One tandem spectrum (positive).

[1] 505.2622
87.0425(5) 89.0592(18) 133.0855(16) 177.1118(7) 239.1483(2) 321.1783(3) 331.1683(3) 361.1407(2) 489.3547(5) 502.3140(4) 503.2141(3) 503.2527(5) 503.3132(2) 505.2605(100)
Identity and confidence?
Tentative composition C22H42NaO11+. The call may need more than this one scan. Observed at 2.9 min.

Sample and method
Species: Homo sapiens
Acquired on: maXis
Extract: 90% ethanol-water
Material: feces (swab extract)
Title: AMG Veg 500 09222016
